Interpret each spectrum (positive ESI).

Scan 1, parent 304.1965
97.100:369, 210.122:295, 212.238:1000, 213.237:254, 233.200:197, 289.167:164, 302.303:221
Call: Small ions: 97.100 C7H13+. Ranked ion formulas (unconfirmed): C15H30NO3S+, score 0.16. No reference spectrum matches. Elutes at 440 s.

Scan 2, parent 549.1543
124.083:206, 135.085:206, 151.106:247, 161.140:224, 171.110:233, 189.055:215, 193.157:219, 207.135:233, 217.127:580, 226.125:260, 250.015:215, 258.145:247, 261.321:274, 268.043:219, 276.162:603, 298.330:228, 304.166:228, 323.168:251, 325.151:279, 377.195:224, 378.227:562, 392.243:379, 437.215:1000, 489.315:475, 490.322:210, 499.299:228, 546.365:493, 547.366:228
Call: Small ions: 161.140 C6H17N4O+, 151.106 C5H15N2O3+. No confident formula. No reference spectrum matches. Elutes at 447 s.

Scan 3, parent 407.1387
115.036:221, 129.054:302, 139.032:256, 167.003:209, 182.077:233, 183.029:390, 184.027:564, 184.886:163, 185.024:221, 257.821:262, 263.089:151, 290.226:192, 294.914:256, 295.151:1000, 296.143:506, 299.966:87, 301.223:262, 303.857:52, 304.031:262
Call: Ranked ion formulas (unconfirmed): C18H23N4O5S+, score 0.08. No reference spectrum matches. Elutes at 456 s.

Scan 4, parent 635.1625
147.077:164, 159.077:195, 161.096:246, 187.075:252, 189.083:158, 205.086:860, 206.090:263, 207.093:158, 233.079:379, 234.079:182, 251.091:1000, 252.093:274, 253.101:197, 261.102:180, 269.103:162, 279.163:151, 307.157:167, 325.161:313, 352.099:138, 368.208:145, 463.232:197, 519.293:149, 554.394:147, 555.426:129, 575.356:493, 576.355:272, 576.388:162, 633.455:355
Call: Tentative composition C27H32NaO16+. A better scan would help confirm this. Estimated probability 0.66. Elutes at 460 s.
Peaks:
307.157: C17H23O5+
161.096: C11H13O+
159.077: C9H12NaO+
147.077: C8H12NaO+

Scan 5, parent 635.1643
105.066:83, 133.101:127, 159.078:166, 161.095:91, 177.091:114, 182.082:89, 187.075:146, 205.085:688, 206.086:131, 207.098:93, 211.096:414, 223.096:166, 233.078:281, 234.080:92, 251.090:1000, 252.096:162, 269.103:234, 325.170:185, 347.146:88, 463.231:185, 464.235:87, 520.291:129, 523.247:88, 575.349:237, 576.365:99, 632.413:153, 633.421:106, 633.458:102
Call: Tentative composition C27H32NaO16+. A better scan would help confirm this. Estimated probability 0.63. Elutes at 461 s.
Peaks:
233.078: C11H14NaO4+
207.098: C10H16NaO3+
159.078: C9H12NaO+
133.101: C10H13+

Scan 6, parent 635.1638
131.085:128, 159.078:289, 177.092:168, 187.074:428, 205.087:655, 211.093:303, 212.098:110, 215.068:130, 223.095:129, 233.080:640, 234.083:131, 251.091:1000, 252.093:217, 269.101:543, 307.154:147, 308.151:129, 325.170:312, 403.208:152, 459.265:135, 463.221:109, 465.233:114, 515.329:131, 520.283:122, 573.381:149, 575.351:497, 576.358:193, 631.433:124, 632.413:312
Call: Tentative composition C27H32NaO16+. A better scan would help confirm this. Estimated probability 0.61. Elutes at 463 s.
Peaks:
211.093: C9H16NaO4+
205.087: C12H13O3+
177.092: C11H13O2+
159.078: C9H12NaO+

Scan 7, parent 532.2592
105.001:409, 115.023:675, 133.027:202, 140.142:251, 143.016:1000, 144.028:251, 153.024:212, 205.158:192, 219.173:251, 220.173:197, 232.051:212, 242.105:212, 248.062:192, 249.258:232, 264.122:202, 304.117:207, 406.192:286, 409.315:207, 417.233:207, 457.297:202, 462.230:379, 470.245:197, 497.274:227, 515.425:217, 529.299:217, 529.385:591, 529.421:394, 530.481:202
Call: Small ions: 140.142 C9H18N+. No confident formula. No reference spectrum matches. Elutes at 472 s.

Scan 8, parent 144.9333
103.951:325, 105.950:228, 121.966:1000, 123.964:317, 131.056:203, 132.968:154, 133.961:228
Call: Reads as inorganic or metal-containing ion. A better scan would help confirm this. Estimated probability 0.75. Elutes at 481 s.

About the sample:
Acquired on: maXis
Material: natural product library compound MLS001158244
Method: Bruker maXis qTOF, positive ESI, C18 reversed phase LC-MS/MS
Run type: standard
Data set: NIH Natural Products Library
